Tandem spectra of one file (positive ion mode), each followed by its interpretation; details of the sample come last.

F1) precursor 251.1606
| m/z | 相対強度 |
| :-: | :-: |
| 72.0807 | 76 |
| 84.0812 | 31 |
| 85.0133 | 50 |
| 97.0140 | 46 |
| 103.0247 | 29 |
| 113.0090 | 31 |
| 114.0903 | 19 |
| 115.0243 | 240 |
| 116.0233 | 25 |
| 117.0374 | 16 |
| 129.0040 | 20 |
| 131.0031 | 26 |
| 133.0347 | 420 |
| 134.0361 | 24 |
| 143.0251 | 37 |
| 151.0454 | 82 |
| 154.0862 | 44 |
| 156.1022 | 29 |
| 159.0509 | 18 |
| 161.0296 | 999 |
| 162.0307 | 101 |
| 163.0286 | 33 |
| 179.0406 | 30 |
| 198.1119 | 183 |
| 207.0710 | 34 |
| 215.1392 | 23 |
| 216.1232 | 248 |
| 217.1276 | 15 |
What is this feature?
Ion formula C10H23N2O5+; adduct and structure open. This scan alone may not settle the call. Much of the strong signal is not assigned to this ion. Retention time: 0.2 min.

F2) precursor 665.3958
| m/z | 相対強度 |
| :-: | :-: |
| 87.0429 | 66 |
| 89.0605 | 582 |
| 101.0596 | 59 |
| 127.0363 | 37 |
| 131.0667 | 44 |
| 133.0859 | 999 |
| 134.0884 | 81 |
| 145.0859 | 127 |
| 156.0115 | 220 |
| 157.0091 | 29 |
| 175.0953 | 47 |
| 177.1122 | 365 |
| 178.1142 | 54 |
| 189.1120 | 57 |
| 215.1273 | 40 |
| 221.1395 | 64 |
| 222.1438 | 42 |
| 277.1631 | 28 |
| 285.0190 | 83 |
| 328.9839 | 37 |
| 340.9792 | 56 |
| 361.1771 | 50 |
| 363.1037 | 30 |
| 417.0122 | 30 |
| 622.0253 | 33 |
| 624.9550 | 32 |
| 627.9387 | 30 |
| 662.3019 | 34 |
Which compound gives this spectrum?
Tentative composition C29H61O16+. Estimated probability 0.56. Retention time: 2.6 min.
Fragment ions: 89.0605 = C4H9O2+; 101.0596 = C5H9O2+; 133.0859 = C6H13O3+; 145.0859 = C7H13O3+; 177.1122 = C8H17O4+; 189.1120 = C9H17O4+; 215.1273 = C11H19O4+
Candidates for C29H60O16 [M+H]+, with the chance of each: OCCOCCOCCOCCOCCOCCOCCOCC(O)COCCOCCOCCOCCOCCOCCO (in silico) (5%); OCCOCCOCCOCCOCCOCCOCCOCCOCCOCCOCCOCCOCCOCC(O)CO (in silico) (3%); OCCOCCOCCOCCOCCOCCOCCOCOCCOCCOCCOCCOCCOCCOCCO (in silico) (3%); something else (89%)

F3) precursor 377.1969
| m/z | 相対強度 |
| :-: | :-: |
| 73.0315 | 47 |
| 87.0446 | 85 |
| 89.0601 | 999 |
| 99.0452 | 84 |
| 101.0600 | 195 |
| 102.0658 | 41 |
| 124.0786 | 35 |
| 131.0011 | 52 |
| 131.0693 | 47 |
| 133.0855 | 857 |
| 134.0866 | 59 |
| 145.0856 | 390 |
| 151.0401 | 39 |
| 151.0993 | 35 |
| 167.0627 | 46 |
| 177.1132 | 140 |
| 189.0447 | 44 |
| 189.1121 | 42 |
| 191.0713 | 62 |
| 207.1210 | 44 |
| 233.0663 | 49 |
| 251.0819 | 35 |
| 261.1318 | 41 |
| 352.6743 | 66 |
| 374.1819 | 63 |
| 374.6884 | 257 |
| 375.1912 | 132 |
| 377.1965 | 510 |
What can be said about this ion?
By mass alone: 101.0600 C5H9O2+, 89.0601 C4H9O2+, 87.0446 C4H7O2+. Possible markers: 89.0601 (polyethylene glycol unit). Retention time: 2.6 min.

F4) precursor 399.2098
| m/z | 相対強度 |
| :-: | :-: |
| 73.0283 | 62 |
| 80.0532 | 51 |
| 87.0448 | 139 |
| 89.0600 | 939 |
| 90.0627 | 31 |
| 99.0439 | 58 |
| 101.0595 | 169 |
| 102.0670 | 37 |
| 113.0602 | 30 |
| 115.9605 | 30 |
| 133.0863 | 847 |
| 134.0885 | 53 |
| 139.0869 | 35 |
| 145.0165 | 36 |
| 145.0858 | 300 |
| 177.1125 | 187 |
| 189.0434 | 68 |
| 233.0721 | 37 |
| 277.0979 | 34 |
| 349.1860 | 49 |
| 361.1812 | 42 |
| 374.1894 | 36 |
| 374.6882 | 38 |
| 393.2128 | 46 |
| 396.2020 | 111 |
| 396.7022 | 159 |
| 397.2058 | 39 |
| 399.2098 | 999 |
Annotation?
By mass alone: 145.0858 C7H13O3+, 133.0863 C6H13O3+, 99.0439 C5H7O2+, 89.0600 C4H9O2+, 87.0448 C4H7O2+, 73.0283 C3H5O2+. Possible markers: 133.0863 (polyethylene glycol unit), 89.0600 (polyethylene glycol unit). Retention time: 2.6 min.

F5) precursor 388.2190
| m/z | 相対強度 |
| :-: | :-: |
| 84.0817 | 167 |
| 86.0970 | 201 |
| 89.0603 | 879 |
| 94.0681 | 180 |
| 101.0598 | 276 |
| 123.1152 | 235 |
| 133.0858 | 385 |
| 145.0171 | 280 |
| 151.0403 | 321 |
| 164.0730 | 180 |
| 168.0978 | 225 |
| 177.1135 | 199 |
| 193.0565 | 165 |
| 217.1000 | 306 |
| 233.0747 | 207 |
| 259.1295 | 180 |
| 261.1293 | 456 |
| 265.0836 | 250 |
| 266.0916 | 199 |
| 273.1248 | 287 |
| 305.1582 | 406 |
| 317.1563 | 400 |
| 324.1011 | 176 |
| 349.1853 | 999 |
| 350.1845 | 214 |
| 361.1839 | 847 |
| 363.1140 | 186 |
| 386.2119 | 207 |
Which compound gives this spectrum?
By mass alone: 133.0858 C6H13O3+, 101.0598 C5H9O2+, 89.0603 C4H9O2+, 86.0970 C5H12N+. Possible markers: 133.0858 (polyethylene glycol unit), 89.0603 (polyethylene glycol unit), 86.0970 (leucine or isoleucine immonium). Retention time: 2.6 min.

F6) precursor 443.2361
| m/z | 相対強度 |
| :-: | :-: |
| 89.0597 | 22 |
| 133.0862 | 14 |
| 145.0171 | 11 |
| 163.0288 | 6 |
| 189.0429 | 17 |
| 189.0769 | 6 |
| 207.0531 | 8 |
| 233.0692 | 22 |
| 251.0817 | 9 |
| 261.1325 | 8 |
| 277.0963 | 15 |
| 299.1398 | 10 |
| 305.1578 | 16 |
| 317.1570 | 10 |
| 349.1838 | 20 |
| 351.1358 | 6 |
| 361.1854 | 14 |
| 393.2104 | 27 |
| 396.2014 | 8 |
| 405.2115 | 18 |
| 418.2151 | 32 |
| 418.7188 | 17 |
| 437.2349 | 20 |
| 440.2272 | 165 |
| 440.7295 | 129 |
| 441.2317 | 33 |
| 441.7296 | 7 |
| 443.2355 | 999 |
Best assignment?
By mass alone: 133.0862 C6H13O3+, 89.0597 C4H9O2+. Retention time: 2.7 min.

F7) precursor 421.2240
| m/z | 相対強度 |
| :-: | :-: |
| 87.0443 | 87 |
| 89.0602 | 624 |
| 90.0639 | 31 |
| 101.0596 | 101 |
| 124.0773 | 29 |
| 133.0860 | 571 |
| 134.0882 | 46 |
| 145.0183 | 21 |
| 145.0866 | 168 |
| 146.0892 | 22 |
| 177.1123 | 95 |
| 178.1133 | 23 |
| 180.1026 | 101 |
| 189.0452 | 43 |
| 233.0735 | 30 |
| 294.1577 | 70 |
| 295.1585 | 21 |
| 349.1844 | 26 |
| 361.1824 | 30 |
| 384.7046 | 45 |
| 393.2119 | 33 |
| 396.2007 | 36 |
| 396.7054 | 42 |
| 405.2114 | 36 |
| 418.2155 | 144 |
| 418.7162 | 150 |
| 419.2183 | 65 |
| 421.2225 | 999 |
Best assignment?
By mass alone: 145.0866 C7H13O3+, 133.0860 C6H13O3+, 101.0596 C5H9O2+, 89.0602 C4H9O2+, 87.0443 C4H7O2+. Possible markers: 133.0860 (polyethylene glycol unit), 89.0602 (polyethylene glycol unit). Retention time: 2.7 min.

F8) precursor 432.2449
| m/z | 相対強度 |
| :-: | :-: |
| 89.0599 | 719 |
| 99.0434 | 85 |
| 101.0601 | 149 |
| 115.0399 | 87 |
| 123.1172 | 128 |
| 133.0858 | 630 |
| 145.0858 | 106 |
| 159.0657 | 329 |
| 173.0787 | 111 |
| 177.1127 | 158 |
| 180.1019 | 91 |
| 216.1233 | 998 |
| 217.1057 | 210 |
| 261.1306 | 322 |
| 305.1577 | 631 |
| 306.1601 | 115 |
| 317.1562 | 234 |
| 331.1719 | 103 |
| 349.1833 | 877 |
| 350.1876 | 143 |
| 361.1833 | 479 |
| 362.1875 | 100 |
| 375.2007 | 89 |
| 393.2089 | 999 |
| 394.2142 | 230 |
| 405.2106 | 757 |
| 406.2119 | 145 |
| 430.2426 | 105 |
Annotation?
By mass alone: 133.0858 C6H13O3+, 123.1172 C9H15+, 101.0601 C5H9O2+, 89.0599 C4H9O2+. Possible markers: 133.0858 (polyethylene glycol unit), 89.0599 (polyethylene glycol unit). Retention time: 2.7 min.
